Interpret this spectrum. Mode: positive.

add_spectrum(spectrum=1, precursor=478.2611, ms2=[(107.0872,253),(119.0847,337,"C9H11+"),(126.0216,1000,"C2H8NO3S+"),(145.1008,313,"C11H13+"),(147.1151,388,"C11H15+"),(157.0979,242),(159.1146,429),(161.1318,377,"C12H17+"),(172.0985,310),(175.1122,345,"C12H15O+"),(175.1466,315,"C13H19+"),(177.1292,460,"C9H21OS+"),(199.1483,575,"C15H19+"),(201.1624,567,"C15H21+"),(208.0606,719,"C10H10NO4+"),(211.1503,248,"C13H23S+"),(213.1633,297,"C16H21+"),(215.1438,346,"C15H19O+"),(215.1739,344),(217.1575,533,"C15H21O+"),(229.1562,304,"C16H21O+"),(253.1942,230,"C19H25+"),(255.2126,478),(335.2350,562,"C24H31O+"),(337.2535,352),(339.2641,255),(353.2452,714,"C24H33O2+"),(365.3146,263)])
Interpretation: Ion formula probably C26H40NO5S+. This scan alone may not settle the call. Eluted at 4.7 min.

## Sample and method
Source given for the study: animalia
Acquired on: maXis
Preparation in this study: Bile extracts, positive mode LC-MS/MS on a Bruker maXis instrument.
Material: bile
Method: positive mode LC-MS/MS, maXis
Data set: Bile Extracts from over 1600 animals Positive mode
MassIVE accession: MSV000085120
